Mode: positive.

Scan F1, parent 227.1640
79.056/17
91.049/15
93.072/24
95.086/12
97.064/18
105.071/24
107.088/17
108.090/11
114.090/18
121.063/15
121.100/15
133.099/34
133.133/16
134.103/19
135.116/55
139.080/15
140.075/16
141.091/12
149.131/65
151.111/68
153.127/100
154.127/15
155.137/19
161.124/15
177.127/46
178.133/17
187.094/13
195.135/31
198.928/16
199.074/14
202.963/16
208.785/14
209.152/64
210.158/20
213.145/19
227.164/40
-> Ion formula C13H23O3+; adduct and structure open. A better scan would help confirm this. Much of the strong signal is not assigned to this ion. Eluted at 5.4 min.

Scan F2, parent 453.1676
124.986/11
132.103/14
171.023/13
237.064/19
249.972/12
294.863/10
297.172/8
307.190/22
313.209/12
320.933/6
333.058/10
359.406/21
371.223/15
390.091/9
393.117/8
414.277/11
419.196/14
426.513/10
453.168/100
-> Best ion formula, uncertain: C24H30KO6+. Another ion of the same compound would help confirm this. Eluted at 5.4 min.

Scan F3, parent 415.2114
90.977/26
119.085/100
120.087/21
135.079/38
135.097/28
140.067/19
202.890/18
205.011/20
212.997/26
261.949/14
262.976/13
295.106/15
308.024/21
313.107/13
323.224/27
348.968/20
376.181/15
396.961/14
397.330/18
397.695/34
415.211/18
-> Best ion formula, uncertain: C24H31O6+. Much of the strong signal is not assigned to this ion. Eluted at 5.4 min.

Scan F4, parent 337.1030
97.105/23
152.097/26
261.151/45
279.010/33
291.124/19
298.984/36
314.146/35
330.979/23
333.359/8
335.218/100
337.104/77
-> Best ion formula, uncertain: C18H18NaO5+. Another ion of the same compound would help confirm this. Much of the strong signal is not assigned to this ion. Eluted at 5.5 min.

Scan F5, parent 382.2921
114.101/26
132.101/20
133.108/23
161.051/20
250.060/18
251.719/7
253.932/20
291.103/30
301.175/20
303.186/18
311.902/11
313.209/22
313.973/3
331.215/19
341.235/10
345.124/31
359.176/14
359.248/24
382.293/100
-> Ion formula C20H41NNaO4+; adduct and structure open. Another ion of the same compound would help confirm this. Much of the strong signal is not assigned to this ion. Eluted at 5.7 min.

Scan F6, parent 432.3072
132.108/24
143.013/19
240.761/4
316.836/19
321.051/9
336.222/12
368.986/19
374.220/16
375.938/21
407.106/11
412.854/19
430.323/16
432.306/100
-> Best ion formula, uncertain: C24H43NNaO4+. Another ion of the same compound would help confirm this. Eluted at 5.8 min.

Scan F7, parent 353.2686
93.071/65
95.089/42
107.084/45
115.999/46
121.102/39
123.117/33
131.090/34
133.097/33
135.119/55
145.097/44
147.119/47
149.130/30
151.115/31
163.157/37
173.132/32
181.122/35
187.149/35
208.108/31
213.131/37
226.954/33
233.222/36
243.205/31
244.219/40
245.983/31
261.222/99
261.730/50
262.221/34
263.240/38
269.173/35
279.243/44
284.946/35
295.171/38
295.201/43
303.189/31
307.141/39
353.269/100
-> Tentatively the lipid MG 18:3 (C21H36O4, [M+H]+). Much of the strong signal is not assigned to this ion. Eluted at 5.8 min.

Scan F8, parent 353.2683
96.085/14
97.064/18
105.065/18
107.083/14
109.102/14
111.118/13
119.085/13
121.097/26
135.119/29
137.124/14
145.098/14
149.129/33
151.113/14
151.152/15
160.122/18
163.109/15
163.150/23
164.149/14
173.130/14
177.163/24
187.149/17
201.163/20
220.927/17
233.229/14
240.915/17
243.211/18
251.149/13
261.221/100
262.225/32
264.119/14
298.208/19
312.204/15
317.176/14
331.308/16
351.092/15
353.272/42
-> Ion formula C21H37O4+; adduct and structure open. Much of the strong signal is not assigned to this ion. Eluted at 5.8 min.

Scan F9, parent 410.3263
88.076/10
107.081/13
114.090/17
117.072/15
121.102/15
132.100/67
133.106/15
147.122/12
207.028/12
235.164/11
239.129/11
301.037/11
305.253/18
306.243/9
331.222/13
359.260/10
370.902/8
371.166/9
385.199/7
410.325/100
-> Best ion formula, uncertain: C24H44NO4+. Much of the strong signal is not assigned to this ion. Eluted at 5.8 min.

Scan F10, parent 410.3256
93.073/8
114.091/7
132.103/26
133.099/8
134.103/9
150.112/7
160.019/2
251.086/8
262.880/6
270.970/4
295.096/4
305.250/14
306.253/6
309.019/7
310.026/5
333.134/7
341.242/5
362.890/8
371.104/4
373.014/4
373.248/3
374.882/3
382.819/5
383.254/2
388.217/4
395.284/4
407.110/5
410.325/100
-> Best ion formula, uncertain: C24H44NO4+. A better scan would help confirm this. Eluted at 5.8 min.

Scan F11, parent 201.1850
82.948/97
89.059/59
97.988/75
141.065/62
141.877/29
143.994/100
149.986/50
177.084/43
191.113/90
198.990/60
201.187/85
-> Best ion formula, uncertain: C12H25O2+. Much of the strong signal is not assigned to this ion. Eluted at 5.8 min.

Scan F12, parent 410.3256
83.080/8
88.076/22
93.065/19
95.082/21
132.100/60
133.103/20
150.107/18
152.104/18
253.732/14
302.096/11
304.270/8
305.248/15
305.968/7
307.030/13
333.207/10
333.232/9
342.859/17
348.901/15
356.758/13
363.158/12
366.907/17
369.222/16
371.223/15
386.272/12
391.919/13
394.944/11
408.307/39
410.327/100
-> Best ion formula, uncertain: C24H44NO4+. A better scan would help confirm this. Much of the strong signal is not assigned to this ion. Eluted at 5.8 min.

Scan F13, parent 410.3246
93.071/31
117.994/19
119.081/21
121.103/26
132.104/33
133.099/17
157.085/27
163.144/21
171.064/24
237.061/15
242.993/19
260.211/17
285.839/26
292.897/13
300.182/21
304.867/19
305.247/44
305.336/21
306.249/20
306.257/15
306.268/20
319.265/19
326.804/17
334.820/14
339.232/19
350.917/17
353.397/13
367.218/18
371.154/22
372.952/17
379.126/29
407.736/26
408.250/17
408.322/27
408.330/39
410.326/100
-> Best ion formula, uncertain: C24H44NO4+. A better scan would help confirm this. Much of the strong signal is not assigned to this ion. Eluted at 5.9 min.

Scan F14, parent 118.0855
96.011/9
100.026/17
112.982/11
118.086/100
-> Best ion formula, uncertain: C5H12NO2+. A better scan would help confirm this. Eluted at 5.9 min.

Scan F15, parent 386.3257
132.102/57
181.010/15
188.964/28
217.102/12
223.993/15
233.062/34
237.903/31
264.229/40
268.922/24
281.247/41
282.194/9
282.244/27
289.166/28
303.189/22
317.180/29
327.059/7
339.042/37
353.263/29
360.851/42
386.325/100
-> Best ion formula, uncertain: C22H44NO4+. Another ion of the same compound would help confirm this. Much of the strong signal is not assigned to this ion. Eluted at 5.9 min.

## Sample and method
Species named by the depositors: Homo sapiens
Mass spectrometer: maXis
Sample: material: personal beauty product; method: UPLC-Q-TOF maXis positive mode
Dataset: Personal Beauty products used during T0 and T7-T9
